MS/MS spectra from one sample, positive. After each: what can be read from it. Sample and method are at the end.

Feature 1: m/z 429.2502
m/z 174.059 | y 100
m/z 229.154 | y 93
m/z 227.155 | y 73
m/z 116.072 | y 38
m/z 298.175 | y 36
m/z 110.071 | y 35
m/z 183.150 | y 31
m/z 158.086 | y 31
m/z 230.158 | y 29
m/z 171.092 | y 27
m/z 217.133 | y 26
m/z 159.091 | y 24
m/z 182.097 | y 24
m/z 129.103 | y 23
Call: C23H33N4O4+; most likely C23H32N4O4 as [M+H]+. No structure assigned. A better scan would help confirm this. tR 4.2 min.

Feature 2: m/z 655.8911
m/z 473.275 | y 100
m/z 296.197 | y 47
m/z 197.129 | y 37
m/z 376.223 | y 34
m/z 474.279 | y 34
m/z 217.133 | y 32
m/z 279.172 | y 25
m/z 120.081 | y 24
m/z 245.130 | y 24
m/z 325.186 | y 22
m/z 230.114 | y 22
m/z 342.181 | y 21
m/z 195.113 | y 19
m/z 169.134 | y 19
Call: Unknown. tR 4.5 min.

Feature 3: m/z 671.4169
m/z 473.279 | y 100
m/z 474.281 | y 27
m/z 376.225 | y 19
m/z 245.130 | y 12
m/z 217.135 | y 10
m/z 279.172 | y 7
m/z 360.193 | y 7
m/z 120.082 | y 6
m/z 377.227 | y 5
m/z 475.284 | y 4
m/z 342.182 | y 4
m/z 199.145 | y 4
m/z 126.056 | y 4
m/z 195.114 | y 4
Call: Tentatively CC(C)CC(NC(=O)C(Cc1ccccc1)NC(=O)C1CCCN1C(=O)C1CCCN1C(=O)C(NC(=O)C(N)C(C)C)C(C)C)C(=O)O or a related isomer (C35H54N6O7, [M+H]+). Likely class: Polypeptides. tR 4.1 min.
Ranked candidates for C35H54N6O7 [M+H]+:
- CC(C)CC(NC(=O)C(Cc1ccccc1)NC(=O)C1CCCN1C(=O)C1CCCN1C(=O)C(NC(=O)C(N)C(C)C)C(C)C)C(=O)O: 0.58
- CCC(C)C(NC(=O)C(Cc1ccccc1)NC(=O)C1CCCN1C(=O)C1CCCN1C(=O)C(NC(=O)C(N)C(C)C)C(C)C)C(=O)O (in silico): 0.05
- something else: 0.37

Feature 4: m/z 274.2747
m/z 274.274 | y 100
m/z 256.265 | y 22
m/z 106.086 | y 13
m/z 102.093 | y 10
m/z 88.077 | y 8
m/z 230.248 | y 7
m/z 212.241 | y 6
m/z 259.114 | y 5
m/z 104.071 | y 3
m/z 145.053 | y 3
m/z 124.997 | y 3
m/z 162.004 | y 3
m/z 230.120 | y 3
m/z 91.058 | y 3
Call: Tentative composition C16H36NO2+. tR 5.3 min.

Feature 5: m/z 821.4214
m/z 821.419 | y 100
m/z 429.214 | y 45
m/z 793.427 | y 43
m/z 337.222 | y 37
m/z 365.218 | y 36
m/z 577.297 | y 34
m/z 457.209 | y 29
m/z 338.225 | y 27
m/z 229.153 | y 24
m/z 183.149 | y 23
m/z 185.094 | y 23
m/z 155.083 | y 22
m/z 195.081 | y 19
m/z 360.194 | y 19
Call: C41H57N8O10+; most likely C41H56N8O10 as [M+H]+. No structure assigned. tR 4.5 min.

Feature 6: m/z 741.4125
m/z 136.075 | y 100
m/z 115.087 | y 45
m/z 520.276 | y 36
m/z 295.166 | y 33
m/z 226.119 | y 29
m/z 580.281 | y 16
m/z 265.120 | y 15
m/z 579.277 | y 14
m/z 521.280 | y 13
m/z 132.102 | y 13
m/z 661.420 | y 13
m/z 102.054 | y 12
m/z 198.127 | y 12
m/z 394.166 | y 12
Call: By mass alone: 115.087 C5H11N2O+, 102.054 C4H8NO2+. tR 5.7 min.

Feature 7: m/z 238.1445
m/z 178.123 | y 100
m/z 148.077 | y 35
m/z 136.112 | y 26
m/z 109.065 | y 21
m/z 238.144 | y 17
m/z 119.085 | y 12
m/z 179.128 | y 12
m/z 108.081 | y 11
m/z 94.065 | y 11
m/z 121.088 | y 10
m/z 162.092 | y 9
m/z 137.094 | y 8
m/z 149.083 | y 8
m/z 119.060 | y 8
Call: Tentative composition C13H20NO3+. tR 5.1 min.

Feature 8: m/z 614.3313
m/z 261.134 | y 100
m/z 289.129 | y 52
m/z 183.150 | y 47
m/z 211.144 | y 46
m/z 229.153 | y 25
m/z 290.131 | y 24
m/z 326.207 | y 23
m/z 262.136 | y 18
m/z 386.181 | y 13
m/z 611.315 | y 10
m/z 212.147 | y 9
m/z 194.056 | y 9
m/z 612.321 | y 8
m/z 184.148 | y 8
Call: Tentative composition C30H44N7O7+. tR 4.5 min.

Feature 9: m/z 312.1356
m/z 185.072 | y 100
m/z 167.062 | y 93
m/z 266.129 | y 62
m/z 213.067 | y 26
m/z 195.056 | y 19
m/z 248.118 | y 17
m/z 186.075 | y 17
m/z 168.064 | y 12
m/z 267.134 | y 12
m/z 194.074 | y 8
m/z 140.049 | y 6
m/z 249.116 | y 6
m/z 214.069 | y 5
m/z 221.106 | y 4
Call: Tentatively CC(C)C(NC(=O)c1cc2c(cn1)[nH]c1ccccc12)C(=O)O (C17H17N3O3, [M+H]+). tR 5.7 min.
Ranked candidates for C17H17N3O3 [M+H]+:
- CC(C)C(NC(=O)c1cc2c(cn1)[nH]c1ccccc12)C(=O)O: 0.58
- CC(C)C(NC(=O)c1nccc2c1[nH]c1ccccc12)C(=O)O (in silico): 0.05
- something else: 0.37

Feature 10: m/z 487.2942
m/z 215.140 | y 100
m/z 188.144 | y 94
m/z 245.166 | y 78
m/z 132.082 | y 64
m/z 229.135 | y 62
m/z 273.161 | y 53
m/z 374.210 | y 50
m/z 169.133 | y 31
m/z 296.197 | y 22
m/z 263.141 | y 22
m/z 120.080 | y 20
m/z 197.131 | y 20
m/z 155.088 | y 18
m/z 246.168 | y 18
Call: C26H39N4O5+; most likely C26H38N4O5 as [M+H]+. No structure assigned. tR 4.3 min.

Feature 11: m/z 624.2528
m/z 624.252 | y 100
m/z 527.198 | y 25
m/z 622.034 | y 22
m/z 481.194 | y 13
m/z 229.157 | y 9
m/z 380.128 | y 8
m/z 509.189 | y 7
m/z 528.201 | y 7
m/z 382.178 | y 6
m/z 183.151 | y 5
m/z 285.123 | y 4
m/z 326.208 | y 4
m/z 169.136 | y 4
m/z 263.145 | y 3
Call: C29H39N5NaO7S+; most likely C29H39N5O7S as [M+Na]+. No structure assigned. A better scan would help confirm this. tR 4.1 min.

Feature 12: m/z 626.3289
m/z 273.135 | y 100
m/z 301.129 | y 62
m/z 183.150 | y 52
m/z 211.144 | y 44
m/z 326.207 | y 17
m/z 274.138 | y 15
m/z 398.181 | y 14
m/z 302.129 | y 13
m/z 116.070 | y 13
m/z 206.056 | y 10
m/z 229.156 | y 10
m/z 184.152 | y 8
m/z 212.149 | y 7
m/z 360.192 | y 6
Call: C31H44N7O7+; most likely C31H43N7O7 as [M+H]+. No structure assigned. tR 4.8 min.

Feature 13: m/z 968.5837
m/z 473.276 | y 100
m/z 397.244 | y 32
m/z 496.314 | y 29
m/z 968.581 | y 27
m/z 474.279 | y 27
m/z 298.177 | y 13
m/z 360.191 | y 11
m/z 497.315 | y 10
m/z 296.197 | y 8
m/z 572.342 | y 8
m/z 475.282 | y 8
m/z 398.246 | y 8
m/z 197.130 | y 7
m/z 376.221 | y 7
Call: Tentatively CC(C)CC(NC(=O)C(Cc1ccccc1)NC(=O)C1CCCN1C(=O)C1CCCN1C(=O)C(NC(=O)C(NC(=O)C(NC(=O)C1CCCN1C(=O)C(N)C(C)O)C(C)C)C(C)C)C(C)C)C(=O)O or a related isomer (C49H77N9O11, [M+H]+). Likely class: Polypeptides. tR 4.4 min.
Ranked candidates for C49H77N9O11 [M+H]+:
- CC(C)CC(NC(=O)C(Cc1ccccc1)NC(=O)C1CCCN1C(=O)C1CCCN1C(=O)C(NC(=O)C(NC(=O)C(NC(=O)C1CCCN1C(=O)C(N)C(C)O)C(C)C)C(C)C)C(C)C)C(=O)O: 0.38
- something else: 0.62

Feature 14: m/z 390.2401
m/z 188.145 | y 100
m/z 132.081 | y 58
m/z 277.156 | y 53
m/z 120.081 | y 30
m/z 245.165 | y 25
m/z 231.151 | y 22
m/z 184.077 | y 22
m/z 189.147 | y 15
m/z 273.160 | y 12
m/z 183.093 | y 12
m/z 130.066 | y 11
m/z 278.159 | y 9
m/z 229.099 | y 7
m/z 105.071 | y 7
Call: Tentative composition C21H32N3O4+. tR 4.3 min.

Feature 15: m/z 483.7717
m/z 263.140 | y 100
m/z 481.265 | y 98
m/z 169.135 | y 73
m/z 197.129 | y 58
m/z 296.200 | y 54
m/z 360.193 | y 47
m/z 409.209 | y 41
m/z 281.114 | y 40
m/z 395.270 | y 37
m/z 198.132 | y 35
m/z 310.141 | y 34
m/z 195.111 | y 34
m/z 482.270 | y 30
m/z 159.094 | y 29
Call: Unassigned. tR 4.3 min.

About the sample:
Source given for the study: environmental samples
MS platform: maXis
Preparation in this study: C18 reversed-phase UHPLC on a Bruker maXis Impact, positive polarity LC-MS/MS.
Setting: cave
Material: bacterial isolate
Study: Cave Bacteria Metabolic Profiling
Repository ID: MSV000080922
